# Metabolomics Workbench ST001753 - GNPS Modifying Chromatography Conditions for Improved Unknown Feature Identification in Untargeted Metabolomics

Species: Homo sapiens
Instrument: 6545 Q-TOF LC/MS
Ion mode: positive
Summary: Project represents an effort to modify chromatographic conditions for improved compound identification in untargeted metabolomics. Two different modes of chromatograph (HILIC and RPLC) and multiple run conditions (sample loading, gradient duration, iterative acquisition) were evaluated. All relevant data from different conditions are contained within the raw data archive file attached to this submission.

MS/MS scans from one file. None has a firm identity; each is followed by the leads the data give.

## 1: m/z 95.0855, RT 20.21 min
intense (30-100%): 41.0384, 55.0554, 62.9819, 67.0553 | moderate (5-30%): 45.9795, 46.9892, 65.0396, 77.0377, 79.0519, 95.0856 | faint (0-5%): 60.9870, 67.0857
Best ion formula, uncertain: C7H11+. May be an in-source fragment.

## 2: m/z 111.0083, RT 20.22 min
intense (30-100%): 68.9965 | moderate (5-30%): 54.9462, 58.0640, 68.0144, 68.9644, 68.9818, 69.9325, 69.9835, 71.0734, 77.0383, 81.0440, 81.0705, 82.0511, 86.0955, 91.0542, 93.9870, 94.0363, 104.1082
Not annotated.

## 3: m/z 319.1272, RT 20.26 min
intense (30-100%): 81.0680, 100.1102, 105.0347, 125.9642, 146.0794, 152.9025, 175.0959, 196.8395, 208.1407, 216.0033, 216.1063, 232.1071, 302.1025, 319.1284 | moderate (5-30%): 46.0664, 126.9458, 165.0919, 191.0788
Fragments with one fitting formula: 165.0919 C10H13O2+.

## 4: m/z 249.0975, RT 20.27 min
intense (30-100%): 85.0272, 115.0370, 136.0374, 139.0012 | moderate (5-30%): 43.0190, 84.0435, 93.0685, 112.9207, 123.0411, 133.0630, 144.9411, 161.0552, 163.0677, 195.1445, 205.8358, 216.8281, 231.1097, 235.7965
Fragments with one fitting formula: 43.0190 C2H3O+. Ranked ion formulas (unconfirmed): C11H13N4O3+ 0.49.

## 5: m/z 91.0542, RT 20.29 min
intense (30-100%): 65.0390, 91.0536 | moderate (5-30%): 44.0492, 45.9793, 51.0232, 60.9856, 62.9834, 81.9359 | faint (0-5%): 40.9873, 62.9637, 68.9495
Ranked ion formulas (unconfirmed): C7H7+ 0.87. Under C7H7+: peaks explained: 65.0390 C5H5+, 51.0232 C4H3+.

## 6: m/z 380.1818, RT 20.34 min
intense (30-100%): 72.0808 [C4H10N+], 120.0808 [C8H10N+], 187.1075 [C8H15N2O3+] | moderate (5-30%): 60.0442 [C2H6NO+], 70.0654 [C4H8N+], 74.0962 [C4H12N+], 116.0708 [C5H10NO2+], 127.0890, 138.0168, 141.1003, 166.0853 [C9H12NO2+], 185.0900, 215.0995, 219.9862, 254.1622, 260.0507, 266.1589, 343.1870
Likely formula C18H25N3O6 ([M+H]+, ion C18H26N3O6+). Confidence 0.74.
Chance of each structure for C18H25N3O6 [M+H]+: Asp-Val-Phe, CC(C)C(NC(=O)C(N)CC(=O)O)C(=O)NC(Cc1ccccc1)C(=O)O (0.22); Val-Asp-Phe, CC(C)C(N)C(=O)NC(CC(=O)O)C(=O)NC(Cc1ccccc1)C(=O)O (0.08); other (0.70)

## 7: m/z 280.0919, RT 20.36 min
intense (30-100%): 86.0960 [C5H12N+], 104.1066 [C5H14NO+], 166.0495, 221.0181 [C5H11NaO6P+ loss of C3H9N] | moderate (5-30%): 60.0785, 67.0545 [C5H7+], 71.0729, 87.1000, 120.0790, 143.0849, 145.0513, 149.1295, 166.0802, 167.0891, 186.0978, 217.0853, 219.1320, 262.1278
[M+Na]+ of C8H20NO6P; best candidate, uncertain: Glycero-3-phosphocholine, C[N+](C)(C)CCOP(=O)([O-])OCC(O)CO. Class: Glycerophospholipids. Confidence 0.62.
Chance of each structure for C8H20NO6P [M+Na]+: Glycero-3-phosphocholine, C[N+](C)(C)CCOP(=O)([O-])OCC(O)CO (0.62); beta-glycerylphosphocholine, C[N+](C)(C)CCOP(=O)([O-])OC(CO)CO (0.14); other (0.24)

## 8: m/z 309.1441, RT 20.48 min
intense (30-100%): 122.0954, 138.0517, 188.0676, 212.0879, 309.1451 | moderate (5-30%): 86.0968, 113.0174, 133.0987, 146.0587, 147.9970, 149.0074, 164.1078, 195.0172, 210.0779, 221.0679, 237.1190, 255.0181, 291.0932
Fragments with one fitting formula: 164.1078 C10H14NO+, 86.0968 C5H12N+. Often a marker: 86.0968 (leucine or isoleucine immonium); isomers are possible.

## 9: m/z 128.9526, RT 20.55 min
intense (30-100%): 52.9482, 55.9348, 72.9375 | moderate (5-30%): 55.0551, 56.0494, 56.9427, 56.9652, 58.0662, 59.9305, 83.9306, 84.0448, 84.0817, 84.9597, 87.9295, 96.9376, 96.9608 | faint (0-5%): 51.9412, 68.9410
Likely inorganic or metal-containing ion. Confidence 0.80.

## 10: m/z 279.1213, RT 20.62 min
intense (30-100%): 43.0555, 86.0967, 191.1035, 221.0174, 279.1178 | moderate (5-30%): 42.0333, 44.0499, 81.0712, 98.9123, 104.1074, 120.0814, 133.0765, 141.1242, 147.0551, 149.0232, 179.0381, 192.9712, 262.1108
Fragments with one fitting formula: 120.0814 C8H10N+, 104.1074 C5H14NO+, 86.0967 C5H12N+, 44.0499 C2H6N+, 42.0333 C2H4N+. Often a marker: 120.0814 (phenylalanine immonium), 104.1074 (choline), 86.0967 (leucine or isoleucine immonium); isomers are possible.

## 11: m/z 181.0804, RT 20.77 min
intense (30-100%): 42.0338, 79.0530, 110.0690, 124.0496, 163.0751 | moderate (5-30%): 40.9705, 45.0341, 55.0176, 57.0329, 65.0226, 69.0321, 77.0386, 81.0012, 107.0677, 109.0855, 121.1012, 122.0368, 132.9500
Fragments with one fitting formula: 121.1012 C9H13+, 77.0386 C6H5+, 42.0338 C2H4N+.

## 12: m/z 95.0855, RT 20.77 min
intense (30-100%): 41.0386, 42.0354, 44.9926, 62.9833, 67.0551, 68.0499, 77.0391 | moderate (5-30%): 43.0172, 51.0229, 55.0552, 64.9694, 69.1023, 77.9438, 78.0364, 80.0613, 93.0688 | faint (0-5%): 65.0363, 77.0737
Ion formula C7H11+; adduct and structure open.

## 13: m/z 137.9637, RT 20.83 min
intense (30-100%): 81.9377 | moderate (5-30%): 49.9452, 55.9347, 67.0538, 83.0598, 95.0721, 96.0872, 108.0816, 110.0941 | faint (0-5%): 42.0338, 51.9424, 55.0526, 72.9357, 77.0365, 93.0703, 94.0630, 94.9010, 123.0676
Likely inorganic or metal-containing ion. Confidence 0.80.

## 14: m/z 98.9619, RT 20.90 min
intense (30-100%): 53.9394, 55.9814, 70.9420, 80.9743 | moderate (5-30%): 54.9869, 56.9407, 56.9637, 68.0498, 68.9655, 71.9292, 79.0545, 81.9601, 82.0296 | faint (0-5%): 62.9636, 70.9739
Likely inorganic or metal-containing ion. Confidence 0.80.

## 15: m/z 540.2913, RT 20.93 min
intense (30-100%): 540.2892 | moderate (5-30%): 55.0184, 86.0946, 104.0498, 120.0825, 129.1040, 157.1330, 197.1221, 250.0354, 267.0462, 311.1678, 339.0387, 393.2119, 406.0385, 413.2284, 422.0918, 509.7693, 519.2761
Fragments with one fitting formula: 104.0498 C7H6N+, 55.0184 C3H3O+.

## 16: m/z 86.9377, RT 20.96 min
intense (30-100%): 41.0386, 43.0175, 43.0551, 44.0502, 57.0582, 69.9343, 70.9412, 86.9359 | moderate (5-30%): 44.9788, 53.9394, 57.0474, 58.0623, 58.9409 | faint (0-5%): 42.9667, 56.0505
Not annotated.

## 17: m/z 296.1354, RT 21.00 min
intense (30-100%): 197.1023 [C8H13N4O2+ loss of C4H5NO2], 225.0974 [C9H13N4O3+ loss of C3H5NO] | moderate (5-30%): 45.0335 [C2H5O+], 69.0455 [C3H5N2+], 72.0800 [C4H10N+], 81.0422, 110.0697, 122.0722, 132.0772 [C4H10N3O2+], 166.0568, 167.0905, 178.0600 [C8H8N3O2+], 179.0921 [C8H11N4O+], 190.0621, 195.0867 [C8H11N4O2+], 207.0888, 208.0692, 296.1349 [C12H18N5O4+ (precursor)]
Best ion formula, uncertain: C12H18N5O4+. Confidence 0.78.
Chance of each structure for C12H19N5O5 [M+H-H2O]+: CC(NC(=O)C(Cc1cnc[nH]1)NC(=O)C(N)CO)C(=O)O (0.28); other (0.72)

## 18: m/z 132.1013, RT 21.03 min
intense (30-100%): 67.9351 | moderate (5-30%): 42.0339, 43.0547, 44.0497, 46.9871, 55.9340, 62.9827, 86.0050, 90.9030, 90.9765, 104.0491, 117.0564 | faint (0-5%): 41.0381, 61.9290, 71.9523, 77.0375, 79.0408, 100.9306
Best ion formula, uncertain: C6H14NO2+. This spectrum alone may not be enough to confirm it. Much of the strong signal is not assigned to this ion.

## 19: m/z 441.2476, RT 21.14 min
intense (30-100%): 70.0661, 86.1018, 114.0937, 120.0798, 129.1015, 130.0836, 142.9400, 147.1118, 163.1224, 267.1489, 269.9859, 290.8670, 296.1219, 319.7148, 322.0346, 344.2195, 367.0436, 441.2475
Fragments with one fitting formula: 163.1224 C10H15N2+, 147.1118 C6H15N2O2+, 70.0661 C4H8N+. Often a marker: 70.0661 (proline immonium); isomers are possible.

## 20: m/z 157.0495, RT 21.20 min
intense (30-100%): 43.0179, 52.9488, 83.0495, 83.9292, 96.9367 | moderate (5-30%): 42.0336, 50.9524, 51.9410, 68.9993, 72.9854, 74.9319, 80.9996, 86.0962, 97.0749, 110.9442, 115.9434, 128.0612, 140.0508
Neutral losses: C2H2O3 to 83.0495. Fragments with one fitting formula: 43.0179 C2H3O+.

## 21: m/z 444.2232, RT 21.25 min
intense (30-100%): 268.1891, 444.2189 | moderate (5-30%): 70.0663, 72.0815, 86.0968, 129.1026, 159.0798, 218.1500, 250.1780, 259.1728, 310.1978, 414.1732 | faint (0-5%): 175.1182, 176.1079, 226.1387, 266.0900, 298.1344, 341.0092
Neutral losses: C6H8O6 to 268.1891. Fragments with one fitting formula: 129.1026 C6H13N2O+, 86.0968 C5H12N+, 72.0815 C4H10N+, 70.0663 C4H8N+. Often a marker: 86.0968 (leucine or isoleucine immonium); isomers are possible. Ranked ion formulas (unconfirmed): C22H30N5O5+ 0.08.

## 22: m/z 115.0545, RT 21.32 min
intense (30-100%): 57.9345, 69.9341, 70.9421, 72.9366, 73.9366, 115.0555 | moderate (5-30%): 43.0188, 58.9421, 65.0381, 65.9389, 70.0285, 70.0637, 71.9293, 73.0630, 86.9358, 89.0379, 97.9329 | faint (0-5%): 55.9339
Not annotated.

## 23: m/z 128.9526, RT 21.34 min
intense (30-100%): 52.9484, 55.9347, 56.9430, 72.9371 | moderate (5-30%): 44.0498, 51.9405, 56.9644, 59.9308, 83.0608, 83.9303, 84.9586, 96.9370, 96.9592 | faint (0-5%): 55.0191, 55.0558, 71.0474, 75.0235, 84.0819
Likely inorganic or metal-containing ion. Confidence 0.80.

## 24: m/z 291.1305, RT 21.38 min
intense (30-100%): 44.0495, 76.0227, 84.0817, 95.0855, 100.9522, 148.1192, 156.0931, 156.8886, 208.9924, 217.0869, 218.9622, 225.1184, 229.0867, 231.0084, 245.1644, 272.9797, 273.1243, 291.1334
Fragments with one fitting formula: 95.0855 C7H11+, 84.0817 C5H10N+, 44.0495 C2H6N+. Often a marker: 84.0817 (lysine or pipecolate immonium); isomers are possible.

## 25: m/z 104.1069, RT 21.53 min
intense (30-100%): 45.0342 [C2H5O+ loss of C3H9N], 58.0661 [C3H8N+ dimethyliminium], 60.0816 [C3H10N+ protonated trimethylamine], 62.9827, 71.9533 | moderate (5-30%): 43.9725, 43.9827, 45.0582, 46.9876, 51.0226, 55.9346, 59.0735, 72.9366, 75.9262, 75.9748, 77.0377, 104.1082 | faint (0-5%): 44.0498
Likely Choline, C[N+](C)(C)CCO (C5H14NO, [M]+). Class: Organonitrogen compounds. Confidence 0.85.
Chance of each structure for C5H14NO [M]+: Choline, C[N+](C)(C)CCO (0.85); other (0.15)
